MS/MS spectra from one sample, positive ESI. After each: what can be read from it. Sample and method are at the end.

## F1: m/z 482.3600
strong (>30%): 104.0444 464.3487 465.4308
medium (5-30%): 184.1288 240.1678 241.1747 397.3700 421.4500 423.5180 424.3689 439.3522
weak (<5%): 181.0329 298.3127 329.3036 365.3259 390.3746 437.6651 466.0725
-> Composition C24H53NO6P+; not identified further. A better scan would help confirm this. Some main peaks are unassigned, so the spectrum may be mixed. It comes off at 1352 s.

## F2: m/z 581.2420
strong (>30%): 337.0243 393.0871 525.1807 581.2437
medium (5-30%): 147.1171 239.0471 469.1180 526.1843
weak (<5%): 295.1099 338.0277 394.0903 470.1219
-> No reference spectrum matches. No formula scored well. Mass differences fit C4H8 to 525.1807. Low-mass fragments fit 147.1171 C11H15+. It comes off at 1359 s.

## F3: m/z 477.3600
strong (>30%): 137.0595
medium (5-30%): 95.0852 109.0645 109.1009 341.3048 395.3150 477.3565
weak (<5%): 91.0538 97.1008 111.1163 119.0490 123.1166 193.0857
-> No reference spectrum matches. Tentative formulas, best first: C26H53O5S+ (score 0.36, explains 100%). Low-mass fragments fit 109.1009 C8H13+, 95.0852 C7H11+. It comes off at 1413 s.

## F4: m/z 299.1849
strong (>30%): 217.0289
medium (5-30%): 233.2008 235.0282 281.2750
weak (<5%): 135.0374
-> Tentative composition C16H27O5+. Some main peaks are unassigned, so the spectrum may be mixed. It comes off at 1423 s.

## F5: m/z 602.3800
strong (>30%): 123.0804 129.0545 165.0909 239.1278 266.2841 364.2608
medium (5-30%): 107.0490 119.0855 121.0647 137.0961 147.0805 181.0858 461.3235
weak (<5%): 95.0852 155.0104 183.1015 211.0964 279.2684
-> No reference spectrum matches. Tentative formulas, best first: C31H57NO8P+ (score 0.48, explains 98%). Low-mass fragments fit 137.0961 C9H13O+, 129.0545 C6H9O3+, 123.0804 C8H11O+, 121.0647 C8H9O+, 119.0855 C9H11+. It comes off at 1431 s.

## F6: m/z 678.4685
strong (>30%): 183.9410
medium (5-30%): 505.4684 537.4498 [C33H61O5+] 619.4402 646.4462 [C34H65NO8P+ loss of CH4O] 660.4623 [C35H67NO8P+ loss of H2O] 661.6230
weak (<5%): 392.3395 423.2867 491.3845 493.4640 618.5074 620.5739 636.6014
-> Tentative composition C35H69NO9P+. Confidence 0.55. It comes off at 1517 s.

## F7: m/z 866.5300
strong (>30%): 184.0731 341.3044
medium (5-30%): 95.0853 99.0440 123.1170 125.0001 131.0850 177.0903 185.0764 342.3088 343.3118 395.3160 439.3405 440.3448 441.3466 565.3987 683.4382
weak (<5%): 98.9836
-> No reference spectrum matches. No formula scored well. Low-mass fragments fit 131.0850 C10H11+, 123.1170 C9H15+, 99.0440 C5H7O2+, 95.0853 C7H11+. It comes off at 1551 s.

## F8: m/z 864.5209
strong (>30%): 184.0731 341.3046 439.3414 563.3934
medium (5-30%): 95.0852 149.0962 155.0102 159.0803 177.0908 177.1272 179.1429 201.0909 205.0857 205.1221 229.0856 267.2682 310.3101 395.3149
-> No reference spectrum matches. No formula scored well. Low-mass fragments fit 149.0962 C10H13O+, 95.0852 C7H11+. It comes off at 1555 s.

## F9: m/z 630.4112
strong (>30%): 165.0908 [C10H13O2+] 184.0730 [C5H15NO4P+] 239.1276 [C13H19O4+] 387.3614 [C27H47O+] 489.3946 [C31H53O4+]
medium (5-30%): 119.0852 [C9H11+] 121.0646 [C8H9O+] 135.0800 [C9H11O+] 137.0959 [C9H13O+] 146.9817 147.0802 [C10H11O+] 149.0960 [C10H13O+] 183.1016 [C10H15O3+] 294.3151 [C20H40N+] 331.3015 392.2923 [C20H43NO4P+] 397.3456 [C28H45O+] 415.3571 [C28H47O2+]
-> Tentative composition C33H61NO8P+. Confidence 0.58. It comes off at 1596 s.

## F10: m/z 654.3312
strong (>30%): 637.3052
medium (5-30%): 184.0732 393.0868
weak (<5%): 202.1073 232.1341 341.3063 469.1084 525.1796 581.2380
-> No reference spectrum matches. Tentative formulas, best first: C36H46F2N3O6+ (score 0.10, explains 81%). Mass differences fit NH3 to 637.3052. It comes off at 1645 s.

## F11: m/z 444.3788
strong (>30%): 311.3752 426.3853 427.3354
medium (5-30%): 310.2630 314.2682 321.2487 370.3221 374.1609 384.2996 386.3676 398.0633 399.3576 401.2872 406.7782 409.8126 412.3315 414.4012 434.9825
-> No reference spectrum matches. No formula scored well. Mass differences fit CH3NO to 399.3576. It comes off at 1666 s.

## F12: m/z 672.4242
strong (>30%): 184.0731 [C5H15NO4P+]
medium (5-30%): 149.0960 [C10H13O+] 191.1065 [C12H15O2+] 265.1431 [C15H21O4+] 341.3045 [C21H41O3+] 447.3462 [C28H47O4+] 531.4041 [C33H55O5+]
weak (<5%): 107.0489 111.0439 129.0698 131.0855 [C10H11+] 145.1012 147.0804 173.0960 383.3143
-> Tentative composition C35H63NO9P+. Likely class: Glycerophospholipids. A better scan would help confirm this. Confidence 0.72. It comes off at 1683 s.

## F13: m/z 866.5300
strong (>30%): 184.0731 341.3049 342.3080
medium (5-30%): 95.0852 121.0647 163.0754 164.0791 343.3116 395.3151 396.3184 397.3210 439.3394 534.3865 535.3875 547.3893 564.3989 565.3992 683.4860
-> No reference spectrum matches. No formula scored well. Low-mass fragments fit 121.0647 C8H9O+, 95.0852 C7H11+. It comes off at 1732 s.

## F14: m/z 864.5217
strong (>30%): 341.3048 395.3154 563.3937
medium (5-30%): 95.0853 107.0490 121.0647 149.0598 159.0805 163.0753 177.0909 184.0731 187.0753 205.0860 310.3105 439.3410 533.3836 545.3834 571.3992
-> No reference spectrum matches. No formula scored well. Low-mass fragments fit 121.0647 C8H9O+, 95.0853 C7H11+. It comes off at 1741 s.

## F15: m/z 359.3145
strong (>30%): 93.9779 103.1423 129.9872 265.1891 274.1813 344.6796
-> Composition C21H43O4+; not identified further. This ion alone may not settle the call. It comes off at 1820 s.

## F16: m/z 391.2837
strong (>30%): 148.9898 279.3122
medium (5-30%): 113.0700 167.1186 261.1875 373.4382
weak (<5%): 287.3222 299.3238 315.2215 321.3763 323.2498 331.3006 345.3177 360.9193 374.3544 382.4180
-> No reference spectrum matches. No formula scored well. Low-mass fragments fit 167.1186 C9H15N2O+, 113.0700 C5H9N2O+. It comes off at 1827 s.

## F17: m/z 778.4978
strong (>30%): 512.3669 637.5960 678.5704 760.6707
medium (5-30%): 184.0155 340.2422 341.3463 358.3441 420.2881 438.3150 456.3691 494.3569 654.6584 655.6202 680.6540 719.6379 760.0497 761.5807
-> Tentative composition C43H73NO9P+. A better scan would help confirm this. Some main peaks are unassigned, so the spectrum may be mixed. It comes off at 1863 s.

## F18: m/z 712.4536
strong (>30%): 171.1167 [C13H15+] 184.0731 [C5H15NO4P+] 189.1272 [C13H17O+] 571.4350 [C36H59O5+]
medium (5-30%): 121.0647 [C8H9O+] 129.0697 [C10H9+] 131.0855 [C10H11+] 135.0804 [C9H11O+] 143.0855 [C11H11+] 145.1012 [C11H13+] 147.0805 [C10H11O+] 155.0855 [C12H11+] 173.0959 [C12H13O+] 213.1273 [C15H17O+] 231.1375 [C15H19O2+] 274.1798 [C17H24NO2+] 305.1746 [C18H25O4+] 341.3044 [C21H41O3+]
-> Tentative composition C38H67NO9P+. Confidence 0.59. It comes off at 1885 s.

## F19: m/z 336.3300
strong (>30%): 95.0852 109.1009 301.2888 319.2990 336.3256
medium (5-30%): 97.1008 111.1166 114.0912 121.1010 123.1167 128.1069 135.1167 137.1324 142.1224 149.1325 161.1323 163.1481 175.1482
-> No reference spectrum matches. No formula scored well. Low-mass fragments fit 135.1167 C10H15+, 123.1167 C9H15+, 121.1010 C9H13+, 111.1166 C8H15+, 109.1009 C8H13+, 97.1008 C7H13+, 95.0852 C7H11+. It comes off at 1897 s.

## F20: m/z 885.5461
strong (>30%): 602.4669 626.6611 636.6010 648.4888 [C39H69O5P+•] 654.5496 668.5383 [C43H72O5+•] 827.6584 868.7374
medium (5-30%): 559.4666 573.5062 [C34H69O6+] 584.5165 611.4703 [C32H67O10+] 612.5152 613.5033 [C36H69O7+] 625.6053 662.5286 701.7007 843.7811
-> C47H82O13P+; most likely C47H81O13P as [M+H]+. No structure assigned. Likely class: Glycerophospholipids. A better scan would help confirm this. Confidence 0.87. It comes off at 1942 s.

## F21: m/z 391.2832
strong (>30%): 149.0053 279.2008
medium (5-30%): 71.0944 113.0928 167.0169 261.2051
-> Tentative composition C22H40NaO4+. This ion alone may not settle the call. Some main peaks are unassigned, so the spectrum may be mixed. It comes off at 1944 s.

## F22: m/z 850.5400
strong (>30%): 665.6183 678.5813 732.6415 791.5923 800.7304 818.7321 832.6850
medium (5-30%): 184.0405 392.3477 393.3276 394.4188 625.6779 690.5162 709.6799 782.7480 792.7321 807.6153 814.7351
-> Tentative composition C43H81NO13P+. This ion alone may not settle the call. Some main peaks are unassigned, so the spectrum may be mixed. It comes off at 1951 s.

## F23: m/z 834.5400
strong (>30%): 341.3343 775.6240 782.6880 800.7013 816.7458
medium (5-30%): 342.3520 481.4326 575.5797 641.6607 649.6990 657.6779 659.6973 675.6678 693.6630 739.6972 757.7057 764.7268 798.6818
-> Tentative composition C43H79NO12P+. What was isolated is the M+2 isotope of that ion. It comes off at 1954 s.

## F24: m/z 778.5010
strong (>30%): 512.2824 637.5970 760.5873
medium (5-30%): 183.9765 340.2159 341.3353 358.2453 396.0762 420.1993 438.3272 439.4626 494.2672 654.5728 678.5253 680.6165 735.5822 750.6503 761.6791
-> Tentative composition C43H73NO9P+. A better scan would help confirm this. It comes off at 1999 s.

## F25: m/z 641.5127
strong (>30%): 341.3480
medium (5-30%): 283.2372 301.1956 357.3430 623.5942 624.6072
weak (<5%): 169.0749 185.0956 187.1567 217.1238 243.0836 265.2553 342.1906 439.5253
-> Composition C41H69O5+; not identified further. A better scan would help confirm this. Some main peaks are unassigned, so the spectrum may be mixed. It comes off at 2013 s.

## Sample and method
Species: Papio anubis
Mass spectrometer: LTQ Orbitrap Velos (Thermo Scientific)
Preparation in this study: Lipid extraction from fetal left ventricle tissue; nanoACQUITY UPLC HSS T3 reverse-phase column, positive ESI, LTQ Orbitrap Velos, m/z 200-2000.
Material: fetal cardiac tissue
Project: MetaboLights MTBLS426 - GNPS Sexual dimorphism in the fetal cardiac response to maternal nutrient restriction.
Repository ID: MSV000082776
